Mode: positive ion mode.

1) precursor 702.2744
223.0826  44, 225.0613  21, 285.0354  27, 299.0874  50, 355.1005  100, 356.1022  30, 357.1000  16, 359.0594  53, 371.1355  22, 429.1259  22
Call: Ranked ion formulas (unconfirmed): C35H44NO14+ (score 0.11, explains 100%). Eluted at 773 s.

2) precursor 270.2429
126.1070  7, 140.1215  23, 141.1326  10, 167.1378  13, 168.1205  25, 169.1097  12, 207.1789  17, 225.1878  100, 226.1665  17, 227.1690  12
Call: Best ion formula, uncertain: C16H32NO2+. Some main peaks are unassigned, so the spectrum may be mixed. Eluted at 829 s.

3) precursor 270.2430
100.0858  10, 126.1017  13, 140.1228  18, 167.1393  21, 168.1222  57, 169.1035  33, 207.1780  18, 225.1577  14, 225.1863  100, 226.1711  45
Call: Best ion formula, uncertain: C16H32NO2+. Some main peaks are unassigned, so the spectrum may be mixed. Eluted at 830 s.

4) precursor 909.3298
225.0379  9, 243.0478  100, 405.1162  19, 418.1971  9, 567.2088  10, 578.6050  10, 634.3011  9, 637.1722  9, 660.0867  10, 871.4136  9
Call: No confident match or formula. Eluted at 929 s.

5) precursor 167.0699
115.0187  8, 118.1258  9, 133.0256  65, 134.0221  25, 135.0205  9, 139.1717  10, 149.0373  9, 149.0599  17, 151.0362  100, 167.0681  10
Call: Best ion formula, uncertain: C9H11O3+. Some main peaks are unassigned, so the spectrum may be mixed. Eluted at 1101 s.

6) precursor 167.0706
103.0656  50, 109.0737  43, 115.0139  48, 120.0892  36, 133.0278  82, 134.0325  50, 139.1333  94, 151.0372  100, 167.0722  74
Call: The ion is C9H11O3+. Some main peaks are unassigned, so the spectrum may be mixed. Eluted at 1111 s.

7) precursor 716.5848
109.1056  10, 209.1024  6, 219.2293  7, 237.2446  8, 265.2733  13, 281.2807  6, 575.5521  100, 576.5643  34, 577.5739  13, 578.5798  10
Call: Ranked ion formulas (unconfirmed): C44H78NO6+ (score 0.35, explains 69%). Eluted at 1127 s.

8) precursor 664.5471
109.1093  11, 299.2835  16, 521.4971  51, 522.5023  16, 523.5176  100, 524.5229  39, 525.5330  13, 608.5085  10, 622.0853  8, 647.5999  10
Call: Ranked ion formulas (unconfirmed): C40H74NO6+ (score 0.17, explains 73%); C35H74N3O8+ (score 0.11, explains 73%). Eluted at 1169 s.

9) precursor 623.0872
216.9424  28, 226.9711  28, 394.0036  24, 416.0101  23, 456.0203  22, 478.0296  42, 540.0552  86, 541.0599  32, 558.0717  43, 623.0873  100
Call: Ranked ion formulas (unconfirmed): C18H29N2O18P2+ (score 0.10, explains 90%). Eluted at 1209 s.

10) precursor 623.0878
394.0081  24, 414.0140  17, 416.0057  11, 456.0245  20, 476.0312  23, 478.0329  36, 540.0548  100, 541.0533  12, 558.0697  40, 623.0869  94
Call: Ranked ion formulas (unconfirmed): C18H29N2O18P2+ (score 0.11, explains 100%). Eluted at 1229 s.

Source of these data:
Study organism: Colostethus panamansis
Mass spectrometer: maXis
Extract: ethyl acetate
Setting: dorsal skin
Medium: R2A broth
Title: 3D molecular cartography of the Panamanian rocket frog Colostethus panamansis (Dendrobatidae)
